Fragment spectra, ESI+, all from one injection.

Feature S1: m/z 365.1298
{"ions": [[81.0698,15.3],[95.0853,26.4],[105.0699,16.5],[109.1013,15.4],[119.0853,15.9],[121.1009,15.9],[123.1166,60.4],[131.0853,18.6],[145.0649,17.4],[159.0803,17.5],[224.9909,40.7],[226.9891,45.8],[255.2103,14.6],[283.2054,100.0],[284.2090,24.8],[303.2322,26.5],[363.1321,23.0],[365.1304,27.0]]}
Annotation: By mass alone: 131.0853 C10H11+, 123.1166 C9H15+, 121.1009 C9H13+, 119.0853 C9H11+, 109.1013 C8H13+, 105.0699 C8H9+, 95.0853 C7H11+, 81.0698 C6H9+. Retention 12.6 min.

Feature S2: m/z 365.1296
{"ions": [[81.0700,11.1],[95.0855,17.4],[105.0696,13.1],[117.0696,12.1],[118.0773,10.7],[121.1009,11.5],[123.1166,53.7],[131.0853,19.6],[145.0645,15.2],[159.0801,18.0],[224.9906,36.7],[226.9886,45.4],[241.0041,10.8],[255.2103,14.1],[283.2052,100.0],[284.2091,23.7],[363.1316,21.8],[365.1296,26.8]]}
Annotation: By mass alone: 131.0853 C10H11+, 123.1166 C9H15+, 121.1009 C9H13+, 117.0696 C9H9+, 105.0696 C8H9+, 95.0855 C7H11+, 81.0700 C6H9+. Retention 12.6 min.

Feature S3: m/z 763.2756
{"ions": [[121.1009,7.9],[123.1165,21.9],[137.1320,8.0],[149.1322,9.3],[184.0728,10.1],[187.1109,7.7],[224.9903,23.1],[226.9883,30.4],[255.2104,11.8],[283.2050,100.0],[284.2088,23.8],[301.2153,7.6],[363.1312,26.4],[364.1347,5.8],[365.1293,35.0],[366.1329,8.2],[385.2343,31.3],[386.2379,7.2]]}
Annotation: By mass alone: 149.1322 C11H17+, 137.1320 C10H17+, 123.1165 C9H15+, 121.1009 C9H13+. Retention 12.7 min.

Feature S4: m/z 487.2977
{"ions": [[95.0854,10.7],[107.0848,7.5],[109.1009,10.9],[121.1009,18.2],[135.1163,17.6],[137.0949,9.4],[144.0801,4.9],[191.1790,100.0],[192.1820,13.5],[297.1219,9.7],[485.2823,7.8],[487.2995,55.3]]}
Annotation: By mass alone: 135.1163 C10H15+, 121.1009 C9H13+, 109.1009 C8H13+, 95.0854 C7H11+. Retention 12.7 min.

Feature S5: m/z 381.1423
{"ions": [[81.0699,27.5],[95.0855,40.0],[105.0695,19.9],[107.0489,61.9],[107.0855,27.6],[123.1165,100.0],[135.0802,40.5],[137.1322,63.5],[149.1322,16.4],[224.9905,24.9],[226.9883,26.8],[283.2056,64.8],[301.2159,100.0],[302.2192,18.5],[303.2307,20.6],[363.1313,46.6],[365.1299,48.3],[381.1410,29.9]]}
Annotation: Mass differences fit H2O to 363.1313. C20H30BrO2+; most likely C20H29BrO2 as [M+H]+. No structure assigned. Retention 12.7 min.

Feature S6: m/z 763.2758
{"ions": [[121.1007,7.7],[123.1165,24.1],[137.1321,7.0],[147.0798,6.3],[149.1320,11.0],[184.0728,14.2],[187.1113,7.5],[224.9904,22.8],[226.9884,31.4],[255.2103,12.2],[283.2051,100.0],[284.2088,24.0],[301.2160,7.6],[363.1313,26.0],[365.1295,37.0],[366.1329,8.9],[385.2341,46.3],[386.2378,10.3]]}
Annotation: By mass alone: 149.1320 C11H17+, 137.1321 C10H17+, 123.1165 C9H15+, 121.1007 C9H13+. Retention 12.7 min.

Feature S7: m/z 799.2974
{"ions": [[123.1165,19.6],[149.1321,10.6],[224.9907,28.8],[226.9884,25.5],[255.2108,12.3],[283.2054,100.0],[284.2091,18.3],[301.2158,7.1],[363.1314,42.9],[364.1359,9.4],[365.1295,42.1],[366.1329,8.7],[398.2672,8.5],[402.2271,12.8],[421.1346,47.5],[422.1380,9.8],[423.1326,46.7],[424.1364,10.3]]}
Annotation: By mass alone: 149.1321 C11H17+, 123.1165 C9H15+. Retention 12.7 min.

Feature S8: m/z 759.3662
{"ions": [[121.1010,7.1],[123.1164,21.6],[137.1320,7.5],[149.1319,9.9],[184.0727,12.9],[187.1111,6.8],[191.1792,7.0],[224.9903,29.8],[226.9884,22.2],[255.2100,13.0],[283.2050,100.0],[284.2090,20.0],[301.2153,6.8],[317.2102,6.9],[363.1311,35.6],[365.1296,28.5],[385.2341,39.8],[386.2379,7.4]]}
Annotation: By mass alone: 149.1319 C11H17+, 137.1320 C10H17+, 123.1164 C9H15+, 121.1010 C9H13+. Retention 12.7 min.

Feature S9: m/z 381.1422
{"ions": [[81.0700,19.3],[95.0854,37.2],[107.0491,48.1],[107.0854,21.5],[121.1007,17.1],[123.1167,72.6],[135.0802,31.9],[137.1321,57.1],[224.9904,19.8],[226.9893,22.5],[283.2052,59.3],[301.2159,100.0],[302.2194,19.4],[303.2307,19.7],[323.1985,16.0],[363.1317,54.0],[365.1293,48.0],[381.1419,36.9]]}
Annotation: Mass differences fit H2O to 363.1317. C20H30BrO2+; most likely C20H29BrO2 as [M+H]+. No structure assigned. Retention 12.7 min.

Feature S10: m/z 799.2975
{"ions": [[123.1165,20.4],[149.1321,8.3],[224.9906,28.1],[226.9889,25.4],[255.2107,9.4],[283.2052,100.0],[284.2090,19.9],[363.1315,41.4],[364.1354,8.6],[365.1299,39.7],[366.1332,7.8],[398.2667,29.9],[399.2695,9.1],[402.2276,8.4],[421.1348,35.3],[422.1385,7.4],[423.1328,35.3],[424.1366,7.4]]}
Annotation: By mass alone: 149.1321 C11H17+, 123.1165 C9H15+. Retention 12.7 min.

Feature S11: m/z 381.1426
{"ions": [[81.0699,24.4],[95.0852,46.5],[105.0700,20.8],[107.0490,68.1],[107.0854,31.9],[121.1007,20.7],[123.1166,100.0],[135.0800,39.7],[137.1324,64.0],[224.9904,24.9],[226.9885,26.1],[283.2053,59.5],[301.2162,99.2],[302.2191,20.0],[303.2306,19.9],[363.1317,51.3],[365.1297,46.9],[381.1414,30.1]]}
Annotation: Mass differences fit H2O to 363.1317. C20H30BrO2+; most likely C20H29BrO2 as [M+H]+. No structure assigned. Retention 12.8 min.

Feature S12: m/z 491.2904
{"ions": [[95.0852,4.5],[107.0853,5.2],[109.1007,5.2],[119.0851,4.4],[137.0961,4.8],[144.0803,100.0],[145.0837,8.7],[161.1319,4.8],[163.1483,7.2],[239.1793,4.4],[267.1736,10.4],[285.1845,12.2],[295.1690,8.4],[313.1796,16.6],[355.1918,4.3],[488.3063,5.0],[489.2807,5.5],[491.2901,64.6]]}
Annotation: Ion formula probably C30H39N2O4+. Retention 12.8 min.

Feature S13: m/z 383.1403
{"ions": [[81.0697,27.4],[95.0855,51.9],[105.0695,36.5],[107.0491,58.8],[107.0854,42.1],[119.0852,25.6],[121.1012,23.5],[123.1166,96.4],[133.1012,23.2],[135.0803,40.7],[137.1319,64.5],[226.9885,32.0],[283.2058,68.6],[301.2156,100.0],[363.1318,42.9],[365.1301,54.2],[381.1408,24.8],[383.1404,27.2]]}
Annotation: Mass differences fit H2O to 365.1301, HF to 363.1318. By mass alone: 137.1319 C10H17+, 123.1166 C9H15+, 121.1012 C9H13+, 119.0852 C9H11+, 107.0854 C8H11+, 105.0695 C8H9+, 95.0855 C7H11+, 81.0697 C6H9+. Retention 12.8 min.

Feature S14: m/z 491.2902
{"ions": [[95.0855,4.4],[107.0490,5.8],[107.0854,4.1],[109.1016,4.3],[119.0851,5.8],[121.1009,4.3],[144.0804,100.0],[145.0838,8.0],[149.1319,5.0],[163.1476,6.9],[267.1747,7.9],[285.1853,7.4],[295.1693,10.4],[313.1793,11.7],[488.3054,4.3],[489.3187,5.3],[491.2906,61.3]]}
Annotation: Ion formula probably C30H39N2O4+. Retention 12.8 min.

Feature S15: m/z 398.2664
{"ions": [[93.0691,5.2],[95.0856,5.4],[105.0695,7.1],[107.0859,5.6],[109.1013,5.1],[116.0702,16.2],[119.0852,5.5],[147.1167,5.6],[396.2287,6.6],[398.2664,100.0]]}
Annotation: C23H37NNaO3+; most likely C23H37NO3 as [M+Na]+. No structure assigned. Another ion of the same compound would help confirm this. Retention 12.9 min.

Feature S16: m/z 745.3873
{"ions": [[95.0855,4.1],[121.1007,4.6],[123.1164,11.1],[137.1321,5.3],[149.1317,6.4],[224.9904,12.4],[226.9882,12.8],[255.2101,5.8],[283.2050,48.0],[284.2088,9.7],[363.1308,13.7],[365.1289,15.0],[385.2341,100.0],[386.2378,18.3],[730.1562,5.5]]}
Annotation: By mass alone: 137.1321 C10H17+, 123.1164 C9H15+. Retention 12.9 min.

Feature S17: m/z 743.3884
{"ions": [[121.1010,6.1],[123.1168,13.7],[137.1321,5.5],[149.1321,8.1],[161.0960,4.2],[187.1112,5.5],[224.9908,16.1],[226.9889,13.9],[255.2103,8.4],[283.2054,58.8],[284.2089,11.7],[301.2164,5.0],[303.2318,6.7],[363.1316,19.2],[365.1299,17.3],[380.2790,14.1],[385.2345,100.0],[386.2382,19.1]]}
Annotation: By mass alone: 149.1321 C11H17+, 137.1321 C10H17+, 123.1168 C9H15+, 121.1010 C9H13+. Retention 12.9 min.

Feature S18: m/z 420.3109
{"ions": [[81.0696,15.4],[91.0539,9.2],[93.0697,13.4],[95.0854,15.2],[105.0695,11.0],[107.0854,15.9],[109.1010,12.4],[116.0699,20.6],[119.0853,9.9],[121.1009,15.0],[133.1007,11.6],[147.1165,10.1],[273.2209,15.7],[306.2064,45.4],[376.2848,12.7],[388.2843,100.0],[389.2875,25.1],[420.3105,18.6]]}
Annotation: Mass differences fit CH4O to 388.2843. C25H42NO4+; most likely C25H41NO4 as [M+H]+. No structure assigned. Retention 13.0 min.

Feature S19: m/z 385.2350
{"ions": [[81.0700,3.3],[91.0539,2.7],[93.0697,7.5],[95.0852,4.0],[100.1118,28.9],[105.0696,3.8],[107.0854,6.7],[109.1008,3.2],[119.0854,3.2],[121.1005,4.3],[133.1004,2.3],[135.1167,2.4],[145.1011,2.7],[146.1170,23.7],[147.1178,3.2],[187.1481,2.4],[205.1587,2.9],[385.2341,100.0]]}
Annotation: Ion formula probably C22H34NaO4+. A better scan would help confirm this. Retention 13.1 min.

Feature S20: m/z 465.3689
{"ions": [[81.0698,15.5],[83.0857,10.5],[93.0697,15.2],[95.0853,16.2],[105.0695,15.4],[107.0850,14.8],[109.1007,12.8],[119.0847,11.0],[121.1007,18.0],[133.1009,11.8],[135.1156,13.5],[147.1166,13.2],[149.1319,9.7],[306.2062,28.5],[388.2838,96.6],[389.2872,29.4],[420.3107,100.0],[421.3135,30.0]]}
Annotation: Mass differences fit C2H7N to 420.3107. By mass alone: 147.1166 C11H15+, 121.1007 C9H13+, 109.1007 C8H13+, 107.0850 C8H11+, 105.0695 C8H9+, 95.0853 C7H11+, 93.0697 C7H9+, 81.0698 C6H9+. Candidate ion formulas, none certain: C27H49N2O4+, score 0.49. Retention 13.1 min.

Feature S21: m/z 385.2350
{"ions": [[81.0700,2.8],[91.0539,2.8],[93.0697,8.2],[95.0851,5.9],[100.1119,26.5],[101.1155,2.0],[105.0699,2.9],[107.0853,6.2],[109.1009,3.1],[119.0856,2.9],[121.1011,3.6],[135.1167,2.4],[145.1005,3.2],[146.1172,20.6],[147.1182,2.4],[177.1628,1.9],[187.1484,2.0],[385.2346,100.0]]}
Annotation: Ion formula probably C22H34NaO4+. Another ion of the same compound would help confirm this. Retention 13.1 min.

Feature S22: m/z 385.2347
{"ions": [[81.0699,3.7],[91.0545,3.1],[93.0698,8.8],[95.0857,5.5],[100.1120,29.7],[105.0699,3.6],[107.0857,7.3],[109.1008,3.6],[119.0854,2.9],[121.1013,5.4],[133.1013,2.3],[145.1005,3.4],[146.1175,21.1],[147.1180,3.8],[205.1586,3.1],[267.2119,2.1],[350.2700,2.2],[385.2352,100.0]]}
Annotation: Ion formula probably C22H34NaO4+. Another ion of the same compound would help confirm this. Retention 13.1 min.

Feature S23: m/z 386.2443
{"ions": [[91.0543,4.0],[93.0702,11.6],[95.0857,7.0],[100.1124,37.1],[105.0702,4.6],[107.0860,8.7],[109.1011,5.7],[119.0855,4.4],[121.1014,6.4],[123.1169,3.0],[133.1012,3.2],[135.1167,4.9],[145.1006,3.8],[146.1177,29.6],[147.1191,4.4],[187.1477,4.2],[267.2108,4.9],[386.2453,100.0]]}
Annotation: By mass alone: 135.1167 C10H15+, 121.1014 C9H13+, 109.1011 C8H13+, 107.0860 C8H11+, 105.0702 C8H9+, 100.1124 C6H14N+, 95.0857 C7H11+, 93.0702 C7H9+. Candidate ion formulas, none certain: C22H32N3O3+, score 0.23. Retention 13.2 min.

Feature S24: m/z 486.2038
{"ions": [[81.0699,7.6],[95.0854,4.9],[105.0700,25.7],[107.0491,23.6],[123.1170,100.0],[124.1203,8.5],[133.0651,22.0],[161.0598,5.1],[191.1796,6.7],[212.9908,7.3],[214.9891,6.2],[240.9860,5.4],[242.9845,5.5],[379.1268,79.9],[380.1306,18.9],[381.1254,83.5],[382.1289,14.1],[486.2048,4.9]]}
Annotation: By mass alone: 123.1170 C9H15+, 105.0700 C8H9+, 81.0699 C6H9+. Retention 13.2 min.

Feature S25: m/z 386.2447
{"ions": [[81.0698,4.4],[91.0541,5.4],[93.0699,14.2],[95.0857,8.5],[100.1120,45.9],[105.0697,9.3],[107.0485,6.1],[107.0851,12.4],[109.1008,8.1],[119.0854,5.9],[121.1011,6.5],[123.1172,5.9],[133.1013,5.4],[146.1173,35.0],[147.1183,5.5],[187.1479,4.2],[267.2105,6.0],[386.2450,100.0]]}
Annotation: By mass alone: 121.1011 C9H13+, 119.0854 C9H11+, 109.1008 C8H13+, 107.0851 C8H11+, 105.0697 C8H9+, 100.1120 C6H14N+, 95.0857 C7H11+, 93.0699 C7H9+. Candidate ion formulas, none certain: C20H37NO4P+, score 0.16. Retention 13.2 min.

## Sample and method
Species: Dendrilla (sponge)
Method: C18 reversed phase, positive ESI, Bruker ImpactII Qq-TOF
Extract: dichloromethane-methanol (1:1)
Material: frozen sponge tissue
Setting: Solomon Islands
Title: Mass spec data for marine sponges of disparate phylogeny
Keywords: Marine sponge, Natural products
Accession: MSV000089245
